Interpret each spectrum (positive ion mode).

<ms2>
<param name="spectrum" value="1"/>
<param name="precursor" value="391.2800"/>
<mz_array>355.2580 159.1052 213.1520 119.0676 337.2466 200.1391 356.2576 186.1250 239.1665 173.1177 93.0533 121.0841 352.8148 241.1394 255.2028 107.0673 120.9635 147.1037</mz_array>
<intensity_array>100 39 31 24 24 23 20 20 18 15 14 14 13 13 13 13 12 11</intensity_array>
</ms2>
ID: Neutral losses: 2 H2O to 355.2580, 3 H2O to 337.2466. Fragments with one fitting formula: 173.1177 C9H17O3+. Ranked ion formulas (unconfirmed): C19H39N2O6+, score 0.09. Retention 277 s.

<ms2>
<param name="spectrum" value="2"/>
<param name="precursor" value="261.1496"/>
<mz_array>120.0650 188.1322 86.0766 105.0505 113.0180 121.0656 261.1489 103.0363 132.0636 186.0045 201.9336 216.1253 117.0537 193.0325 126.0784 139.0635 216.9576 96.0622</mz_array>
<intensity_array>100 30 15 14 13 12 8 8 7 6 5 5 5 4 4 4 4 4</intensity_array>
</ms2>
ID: Fragments with one fitting formula: 117.0537 C5H9O3+. Retention 195 s.

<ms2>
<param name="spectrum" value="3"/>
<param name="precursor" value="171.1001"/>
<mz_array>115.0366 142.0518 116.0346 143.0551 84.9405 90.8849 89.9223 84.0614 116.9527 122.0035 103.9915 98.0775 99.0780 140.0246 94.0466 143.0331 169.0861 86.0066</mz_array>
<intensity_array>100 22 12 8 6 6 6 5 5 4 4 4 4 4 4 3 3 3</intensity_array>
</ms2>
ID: Tentative composition C7H16NaO3+. This scan alone may not settle the call. Retention 118 s.
Fragment ions: 115.0366 = C3H8NaO3+ loss of C4H8
Ranked candidates for C7H16O3 [M+Na]+: 3-[(2-methylpropan-2-yl)oxy]propane-1,2-diol, CC(C)(C)OCC(O)CO: 0.18 | 2-[(2-methylpropan-2-yl)oxy]propane-1,3-diol, CC(C)(C)OC(CO)CO: 0.04 | something else: 0.78

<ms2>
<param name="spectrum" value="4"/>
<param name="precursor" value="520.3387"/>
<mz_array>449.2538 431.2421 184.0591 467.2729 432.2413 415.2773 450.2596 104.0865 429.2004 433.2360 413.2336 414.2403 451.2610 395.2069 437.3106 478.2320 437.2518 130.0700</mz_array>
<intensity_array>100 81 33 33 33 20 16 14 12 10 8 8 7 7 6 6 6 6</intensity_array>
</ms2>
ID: A weak lead: LPC 18:2, C26H50NO7P, [M+H]+. This scan alone may not settle the call. Retention 351 s.
Fragment ions: 431.2421 = C21H38NO6P+• | 433.2360 = C21H38O7P+ loss of C5H13N

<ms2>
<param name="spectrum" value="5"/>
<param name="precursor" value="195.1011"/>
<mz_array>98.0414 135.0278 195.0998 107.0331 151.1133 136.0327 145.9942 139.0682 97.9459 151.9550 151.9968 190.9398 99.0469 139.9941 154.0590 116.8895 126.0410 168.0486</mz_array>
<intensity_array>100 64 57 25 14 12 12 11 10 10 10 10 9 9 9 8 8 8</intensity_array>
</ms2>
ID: Unknown. Retention 124 s.

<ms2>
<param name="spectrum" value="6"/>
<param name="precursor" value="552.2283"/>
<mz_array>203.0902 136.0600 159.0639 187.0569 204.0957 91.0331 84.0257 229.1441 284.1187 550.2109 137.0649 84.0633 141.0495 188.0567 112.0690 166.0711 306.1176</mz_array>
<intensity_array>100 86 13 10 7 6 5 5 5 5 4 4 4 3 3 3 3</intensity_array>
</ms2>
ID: Tentative composition C23H38NO14+. This scan alone may not settle the call. Retention 128 s.
Fragment ions: 136.0600 = C4H10NO4+ | 203.0902 = C9H15O5+ | 229.1441 = C12H21O4+

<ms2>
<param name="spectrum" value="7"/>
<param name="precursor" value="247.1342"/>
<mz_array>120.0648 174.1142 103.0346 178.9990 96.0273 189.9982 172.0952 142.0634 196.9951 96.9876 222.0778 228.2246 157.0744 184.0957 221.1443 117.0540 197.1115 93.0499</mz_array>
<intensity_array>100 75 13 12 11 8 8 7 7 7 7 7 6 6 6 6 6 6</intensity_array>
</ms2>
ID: Fragments with one fitting formula: 117.0540 C5H9O3+. Retention 183 s.

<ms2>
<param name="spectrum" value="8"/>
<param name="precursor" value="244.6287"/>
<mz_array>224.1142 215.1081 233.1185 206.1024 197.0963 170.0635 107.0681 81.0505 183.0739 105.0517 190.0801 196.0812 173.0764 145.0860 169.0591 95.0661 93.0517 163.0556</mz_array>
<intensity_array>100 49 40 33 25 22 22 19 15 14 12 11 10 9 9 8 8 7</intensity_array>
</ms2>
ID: No annotation. Retention 283 s.

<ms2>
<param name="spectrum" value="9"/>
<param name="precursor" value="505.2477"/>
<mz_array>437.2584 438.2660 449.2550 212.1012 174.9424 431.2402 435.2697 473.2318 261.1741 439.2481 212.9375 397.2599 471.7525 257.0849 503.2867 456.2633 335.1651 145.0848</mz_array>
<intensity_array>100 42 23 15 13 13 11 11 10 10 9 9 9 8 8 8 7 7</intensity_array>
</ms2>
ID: Tentatively Velusetrag, CC(C)n1c(=O)c(C(=O)NC2CC3CCC(C2)N3CC(O)CN(C)S(C)(=O)=O)cc2ccccc21 (C25H36N4O5S, [M+H]+). This scan alone may not settle the call. Retention 355 s.
Fragment ions: 261.1741 = C11H25N4OS+ | 397.2599 = C23H33N4O2+ | 431.2402 = C23H33N3O5+•
Ranked candidates for C25H36N4O5S [M+H]+: Velusetrag, CC(C)n1c(=O)c(C(=O)NC2CC3CCC(C2)N3CC(O)CN(C)S(C)(=O)=O)cc2ccccc21: 0.68 | something else: 0.32

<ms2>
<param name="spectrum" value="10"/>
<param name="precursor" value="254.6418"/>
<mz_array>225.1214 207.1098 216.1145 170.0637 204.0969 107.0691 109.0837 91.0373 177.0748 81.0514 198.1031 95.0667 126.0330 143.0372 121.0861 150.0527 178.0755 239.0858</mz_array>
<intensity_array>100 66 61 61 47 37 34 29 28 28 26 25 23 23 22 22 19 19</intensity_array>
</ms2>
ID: No confident match or formula. Retention 348 s.

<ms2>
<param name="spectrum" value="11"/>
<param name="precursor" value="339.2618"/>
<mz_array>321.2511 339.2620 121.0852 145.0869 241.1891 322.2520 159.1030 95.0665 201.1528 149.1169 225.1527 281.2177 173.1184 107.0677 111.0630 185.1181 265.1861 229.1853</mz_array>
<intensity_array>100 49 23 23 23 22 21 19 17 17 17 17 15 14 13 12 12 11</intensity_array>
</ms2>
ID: Neutral losses: H2O to 321.2511. Fragments with one fitting formula: 149.1169 C7H17O3+, 121.0852 C5H13O3+. Retention 345 s.

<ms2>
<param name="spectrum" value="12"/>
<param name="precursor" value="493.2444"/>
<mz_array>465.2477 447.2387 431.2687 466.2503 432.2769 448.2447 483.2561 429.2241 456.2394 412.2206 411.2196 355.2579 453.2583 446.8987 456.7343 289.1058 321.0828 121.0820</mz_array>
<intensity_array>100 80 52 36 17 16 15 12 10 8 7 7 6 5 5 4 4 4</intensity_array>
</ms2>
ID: Tentative composition C27H33N4O5+. This scan alone may not settle the call. Retention 286 s.
Fragment ions: 411.2196 = C26H27N4O+ loss of CH6O4 | 412.2206 = C23H30N3O4+ loss of C4H3NO | 429.2241 = C23H31N3O5+• | 447.2387 = C26H31N4O3+ loss of CH2O2 | 465.2477 = C26H33N4O4+ loss of CO

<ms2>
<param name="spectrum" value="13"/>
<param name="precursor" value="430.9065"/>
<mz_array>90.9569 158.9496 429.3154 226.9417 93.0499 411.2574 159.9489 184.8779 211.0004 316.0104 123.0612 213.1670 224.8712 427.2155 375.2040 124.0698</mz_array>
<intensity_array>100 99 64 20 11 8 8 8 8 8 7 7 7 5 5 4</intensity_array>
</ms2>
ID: Reads as inorganic or metal-containing ion. Retention 396 s.

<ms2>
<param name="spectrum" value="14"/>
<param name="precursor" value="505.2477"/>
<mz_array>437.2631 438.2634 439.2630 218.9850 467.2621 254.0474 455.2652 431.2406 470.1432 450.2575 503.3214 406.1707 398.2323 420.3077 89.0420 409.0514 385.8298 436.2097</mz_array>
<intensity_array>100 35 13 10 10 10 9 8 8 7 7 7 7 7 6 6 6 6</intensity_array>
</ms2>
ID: Tentative composition C25H37N4O5S+. This scan alone may not settle the call. Much of the strong signal is not assigned to this ion. Retention 354 s.

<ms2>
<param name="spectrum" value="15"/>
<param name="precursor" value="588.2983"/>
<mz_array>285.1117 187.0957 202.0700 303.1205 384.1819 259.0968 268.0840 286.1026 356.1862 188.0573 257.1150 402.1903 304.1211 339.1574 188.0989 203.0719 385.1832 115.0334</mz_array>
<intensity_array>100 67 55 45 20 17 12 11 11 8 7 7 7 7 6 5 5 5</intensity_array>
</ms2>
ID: Tentative composition C24H42N7O10+. This scan alone may not settle the call. Retention 116 s.
Fragment ions: 187.0957 = C9H15O4+ | 188.0573 = C8H6N5O+ | 202.0700 = C8H12NO5+ | 257.1150 = C12H13N6O+ | 286.1026 = C11H16N3O6+ | 303.1205 = C13H15N6O3+

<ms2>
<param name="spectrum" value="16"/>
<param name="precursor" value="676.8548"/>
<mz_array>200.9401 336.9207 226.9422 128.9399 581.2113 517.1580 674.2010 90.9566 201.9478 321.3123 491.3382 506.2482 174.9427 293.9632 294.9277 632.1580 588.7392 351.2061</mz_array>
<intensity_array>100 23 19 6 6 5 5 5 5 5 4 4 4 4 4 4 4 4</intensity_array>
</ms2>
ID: Reads as inorganic or metal-containing ion. Retention 401 s.

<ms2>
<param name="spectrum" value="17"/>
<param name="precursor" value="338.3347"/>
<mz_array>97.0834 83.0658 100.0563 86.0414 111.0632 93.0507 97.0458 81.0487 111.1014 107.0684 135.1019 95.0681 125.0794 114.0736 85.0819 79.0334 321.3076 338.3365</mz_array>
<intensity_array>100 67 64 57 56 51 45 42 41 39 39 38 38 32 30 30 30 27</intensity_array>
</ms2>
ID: Neutral losses: NH3 to 321.3076. Fragments with one fitting formula: 135.1019 C6H15O3+. Retention 367 s.

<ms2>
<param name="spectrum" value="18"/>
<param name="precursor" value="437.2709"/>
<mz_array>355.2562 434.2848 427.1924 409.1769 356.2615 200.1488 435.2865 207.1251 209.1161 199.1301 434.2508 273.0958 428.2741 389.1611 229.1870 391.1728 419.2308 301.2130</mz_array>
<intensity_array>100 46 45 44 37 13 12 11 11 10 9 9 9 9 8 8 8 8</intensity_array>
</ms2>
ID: Tentative composition C25H41O4S+. This scan alone may not settle the call. Much of the strong signal is not assigned to this ion. Retention 282 s.

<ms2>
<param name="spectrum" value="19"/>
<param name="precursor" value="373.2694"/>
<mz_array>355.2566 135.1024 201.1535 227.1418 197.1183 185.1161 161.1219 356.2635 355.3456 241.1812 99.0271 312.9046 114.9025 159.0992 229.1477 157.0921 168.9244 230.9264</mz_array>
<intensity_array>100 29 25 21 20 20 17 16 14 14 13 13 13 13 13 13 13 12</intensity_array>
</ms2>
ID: Tentative composition C19H37N2O5+. Retention 325 s.

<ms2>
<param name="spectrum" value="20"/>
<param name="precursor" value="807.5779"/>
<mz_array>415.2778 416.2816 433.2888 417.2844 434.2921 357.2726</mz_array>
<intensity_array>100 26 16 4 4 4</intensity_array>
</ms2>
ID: Tentative composition C48H80NaO8+. This scan alone may not settle the call. Retention 344 s.

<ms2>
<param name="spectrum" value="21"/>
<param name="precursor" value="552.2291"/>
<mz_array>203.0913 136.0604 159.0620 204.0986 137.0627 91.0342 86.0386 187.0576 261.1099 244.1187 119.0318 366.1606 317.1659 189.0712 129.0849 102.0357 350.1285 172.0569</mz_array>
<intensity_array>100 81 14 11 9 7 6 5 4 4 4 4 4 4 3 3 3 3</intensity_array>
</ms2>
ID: Tentative composition C23H38NO14+. This scan alone may not settle the call. Retention 129 s.
Fragment ions: 136.0604 = C4H10NO4+ | 203.0913 = C9H15O5+ | 244.1187 = C11H18NO5+

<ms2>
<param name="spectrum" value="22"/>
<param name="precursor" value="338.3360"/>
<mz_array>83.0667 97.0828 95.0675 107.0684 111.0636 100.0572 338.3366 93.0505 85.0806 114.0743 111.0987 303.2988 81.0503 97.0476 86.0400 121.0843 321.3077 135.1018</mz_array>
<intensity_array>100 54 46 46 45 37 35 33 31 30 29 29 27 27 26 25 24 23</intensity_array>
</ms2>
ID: Neutral losses: H2O + NH3 to 303.2988. Fragments with one fitting formula: 135.1018 C6H15O3+. Retention 385 s.

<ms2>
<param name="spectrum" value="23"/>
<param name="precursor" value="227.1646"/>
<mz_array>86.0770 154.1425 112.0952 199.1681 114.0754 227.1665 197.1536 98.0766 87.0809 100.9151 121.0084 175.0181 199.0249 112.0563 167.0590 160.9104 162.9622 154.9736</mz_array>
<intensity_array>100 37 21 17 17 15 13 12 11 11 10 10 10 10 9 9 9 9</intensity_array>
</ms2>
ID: Neutral losses: CH2O to 197.1536. Retention 190 s.

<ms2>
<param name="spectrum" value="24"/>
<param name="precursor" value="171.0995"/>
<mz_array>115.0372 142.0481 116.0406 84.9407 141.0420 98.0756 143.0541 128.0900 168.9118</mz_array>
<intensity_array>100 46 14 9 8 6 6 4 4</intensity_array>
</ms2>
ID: Likely formula C7H16O3 ([M+Na]+, ion C7H16NaO3+). Retention 117 s.
Fragment ions: 115.0372 = C3H8NaO3+ loss of C4H8
Ranked candidates for C7H16O3 [M+Na]+: 3-[(2-methylpropan-2-yl)oxy]propane-1,2-diol, CC(C)(C)OCC(O)CO: 0.29 | 2-[(2-methylpropan-2-yl)oxy]propane-1,3-diol, CC(C)(C)OC(CO)CO: 0.06 | something else: 0.65

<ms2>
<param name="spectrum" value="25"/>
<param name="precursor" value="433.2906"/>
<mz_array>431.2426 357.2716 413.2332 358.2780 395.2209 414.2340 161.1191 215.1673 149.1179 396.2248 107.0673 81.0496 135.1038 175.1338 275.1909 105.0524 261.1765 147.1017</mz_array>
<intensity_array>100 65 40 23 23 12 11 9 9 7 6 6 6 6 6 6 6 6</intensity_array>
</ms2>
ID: Fragments with one fitting formula: 149.1179 C7H17O3+, 147.1017 C7H15O3+. Retention 347 s.

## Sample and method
Mass spectrometer: maXis
Study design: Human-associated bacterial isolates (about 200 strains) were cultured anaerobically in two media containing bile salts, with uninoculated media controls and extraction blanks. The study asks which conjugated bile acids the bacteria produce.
Time: 72 h anaerobic incubation
Extract: methanol
Run type: medium control
Medium: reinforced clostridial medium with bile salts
Strain: Gardnerella vaginalis JCP8066
Method: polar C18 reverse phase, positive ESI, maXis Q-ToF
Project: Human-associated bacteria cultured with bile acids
